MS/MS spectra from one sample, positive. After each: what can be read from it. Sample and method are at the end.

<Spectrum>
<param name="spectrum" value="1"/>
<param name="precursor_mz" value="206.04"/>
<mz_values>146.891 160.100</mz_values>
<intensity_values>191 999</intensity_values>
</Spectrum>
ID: Likely inorganic or metal-containing ion. This scan alone may not settle the call. Estimated probability 0.78. Eluted at 493 s.

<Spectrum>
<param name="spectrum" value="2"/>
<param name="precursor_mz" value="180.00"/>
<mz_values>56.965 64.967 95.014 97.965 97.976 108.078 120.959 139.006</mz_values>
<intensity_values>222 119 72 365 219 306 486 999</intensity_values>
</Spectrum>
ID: Likely inorganic or metal-containing ion. This scan alone may not settle the call. Estimated probability 0.78. Eluted at 507 s.

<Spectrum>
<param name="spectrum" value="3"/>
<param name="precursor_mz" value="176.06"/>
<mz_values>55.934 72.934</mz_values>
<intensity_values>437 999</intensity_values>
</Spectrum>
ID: Likely inorganic or metal-containing ion. This scan alone may not settle the call. Estimated probability 0.78. Eluted at 487 s.

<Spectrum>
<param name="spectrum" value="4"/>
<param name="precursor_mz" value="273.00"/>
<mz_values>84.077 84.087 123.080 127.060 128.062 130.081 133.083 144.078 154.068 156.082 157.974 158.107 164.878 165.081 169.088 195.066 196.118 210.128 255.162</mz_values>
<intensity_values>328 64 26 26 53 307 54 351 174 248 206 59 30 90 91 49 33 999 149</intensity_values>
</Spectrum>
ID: Likely inorganic or metal-containing ion. This scan alone may not settle the call. Estimated probability 0.78. Eluted at 508 s.

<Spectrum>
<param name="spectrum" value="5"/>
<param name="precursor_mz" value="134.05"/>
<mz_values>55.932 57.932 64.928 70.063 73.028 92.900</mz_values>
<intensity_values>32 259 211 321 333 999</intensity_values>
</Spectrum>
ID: Likely inorganic or metal-containing ion. This scan alone may not settle the call. Estimated probability 0.78. Eluted at 498 s.

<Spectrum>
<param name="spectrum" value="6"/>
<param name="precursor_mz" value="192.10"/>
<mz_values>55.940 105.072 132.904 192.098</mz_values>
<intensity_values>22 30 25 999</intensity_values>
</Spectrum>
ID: Likely inorganic or metal-containing ion. This scan alone may not settle the call. Estimated probability 0.78. Eluted at 493 s.

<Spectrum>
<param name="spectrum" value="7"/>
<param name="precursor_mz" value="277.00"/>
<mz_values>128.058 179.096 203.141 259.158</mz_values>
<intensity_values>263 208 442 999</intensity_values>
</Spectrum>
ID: Likely inorganic or metal-containing ion. This scan alone may not settle the call. Estimated probability 0.78. Eluted at 486 s.

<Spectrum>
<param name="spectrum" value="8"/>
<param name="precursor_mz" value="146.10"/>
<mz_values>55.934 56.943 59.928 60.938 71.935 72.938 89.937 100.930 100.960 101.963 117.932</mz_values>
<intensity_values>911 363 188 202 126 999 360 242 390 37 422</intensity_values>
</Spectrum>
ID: Likely inorganic or metal-containing ion. Estimated probability 0.80. Eluted at 488 s.

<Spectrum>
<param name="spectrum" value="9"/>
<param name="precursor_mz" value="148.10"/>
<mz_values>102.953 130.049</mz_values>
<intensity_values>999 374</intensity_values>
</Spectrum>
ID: Likely inorganic or metal-containing ion. This scan alone may not settle the call. Estimated probability 0.78. Eluted at 496 s.

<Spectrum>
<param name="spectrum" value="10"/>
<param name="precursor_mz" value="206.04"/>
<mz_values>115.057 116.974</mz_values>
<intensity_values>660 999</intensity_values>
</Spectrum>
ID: Likely inorganic or metal-containing ion. This scan alone may not settle the call. Estimated probability 0.78. Eluted at 500 s.

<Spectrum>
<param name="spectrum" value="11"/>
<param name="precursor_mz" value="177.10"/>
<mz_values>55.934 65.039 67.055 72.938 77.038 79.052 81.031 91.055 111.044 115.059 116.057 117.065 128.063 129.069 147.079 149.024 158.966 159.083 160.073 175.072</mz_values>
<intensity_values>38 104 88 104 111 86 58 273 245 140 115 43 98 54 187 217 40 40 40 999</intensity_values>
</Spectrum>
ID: Likely inorganic or metal-containing ion. This scan alone may not settle the call. Estimated probability 0.78. Eluted at 496 s.

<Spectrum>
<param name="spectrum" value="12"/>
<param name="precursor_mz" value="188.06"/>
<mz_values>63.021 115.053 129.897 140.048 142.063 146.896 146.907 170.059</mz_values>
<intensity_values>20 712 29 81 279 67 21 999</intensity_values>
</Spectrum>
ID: Likely inorganic or metal-containing ion. This scan alone may not settle the call. Estimated probability 0.78. Eluted at 487 s.

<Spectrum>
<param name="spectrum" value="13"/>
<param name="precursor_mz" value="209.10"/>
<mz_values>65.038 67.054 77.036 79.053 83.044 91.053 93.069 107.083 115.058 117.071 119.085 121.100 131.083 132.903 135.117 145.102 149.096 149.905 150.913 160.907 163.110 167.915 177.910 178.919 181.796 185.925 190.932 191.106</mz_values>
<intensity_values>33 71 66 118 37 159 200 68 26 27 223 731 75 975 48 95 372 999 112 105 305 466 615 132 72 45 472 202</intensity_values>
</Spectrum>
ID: Likely inorganic or metal-containing ion. Estimated probability 0.80. Eluted at 505 s.

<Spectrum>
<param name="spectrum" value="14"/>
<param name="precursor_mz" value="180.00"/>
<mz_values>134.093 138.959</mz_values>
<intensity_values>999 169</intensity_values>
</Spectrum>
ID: Likely inorganic or metal-containing ion. This scan alone may not settle the call. Estimated probability 0.78. Eluted at 504 s.

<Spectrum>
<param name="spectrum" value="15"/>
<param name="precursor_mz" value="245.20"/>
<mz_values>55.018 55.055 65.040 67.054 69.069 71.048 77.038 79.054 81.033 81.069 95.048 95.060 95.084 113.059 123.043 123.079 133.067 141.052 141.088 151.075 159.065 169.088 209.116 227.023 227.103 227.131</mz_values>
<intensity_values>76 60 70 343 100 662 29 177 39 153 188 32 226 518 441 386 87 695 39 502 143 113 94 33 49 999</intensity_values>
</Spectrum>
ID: Likely inorganic or metal-containing ion. This scan alone may not settle the call. Estimated probability 0.78. Eluted at 492 s.

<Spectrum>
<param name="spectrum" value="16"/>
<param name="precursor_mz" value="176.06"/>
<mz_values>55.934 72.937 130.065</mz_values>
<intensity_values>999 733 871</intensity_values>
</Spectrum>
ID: Likely inorganic or metal-containing ion. This scan alone may not settle the call. Estimated probability 0.78. Eluted at 503 s.

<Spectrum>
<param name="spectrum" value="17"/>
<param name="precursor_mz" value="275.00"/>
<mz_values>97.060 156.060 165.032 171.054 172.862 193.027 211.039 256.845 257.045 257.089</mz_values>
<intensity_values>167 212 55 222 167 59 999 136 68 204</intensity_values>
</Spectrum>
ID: Likely inorganic or metal-containing ion. This scan alone may not settle the call. Estimated probability 0.78. Eluted at 507 s.

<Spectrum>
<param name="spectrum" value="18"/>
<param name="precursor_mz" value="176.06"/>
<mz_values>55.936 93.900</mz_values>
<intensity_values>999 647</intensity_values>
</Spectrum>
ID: Likely inorganic or metal-containing ion. This scan alone may not settle the call. Estimated probability 0.78. Eluted at 485 s.

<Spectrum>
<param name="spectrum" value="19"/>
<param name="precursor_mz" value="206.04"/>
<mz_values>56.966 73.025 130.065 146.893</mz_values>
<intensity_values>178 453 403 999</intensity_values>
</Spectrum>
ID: Likely inorganic or metal-containing ion. This scan alone may not settle the call. Estimated probability 0.78. Eluted at 485 s.

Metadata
Species: Mus musculus
Instrument: ABI Sciex 5600 TripleTOF
Study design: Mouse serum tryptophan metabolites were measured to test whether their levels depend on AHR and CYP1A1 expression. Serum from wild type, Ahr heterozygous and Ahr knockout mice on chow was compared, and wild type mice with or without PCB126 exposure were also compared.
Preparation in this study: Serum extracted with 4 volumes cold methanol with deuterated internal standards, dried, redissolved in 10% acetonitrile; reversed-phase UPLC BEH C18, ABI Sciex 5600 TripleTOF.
Genotype: Ahr heterozygous (Ahr+/-)
Treatment: none (chow diet)
Material: serum
Run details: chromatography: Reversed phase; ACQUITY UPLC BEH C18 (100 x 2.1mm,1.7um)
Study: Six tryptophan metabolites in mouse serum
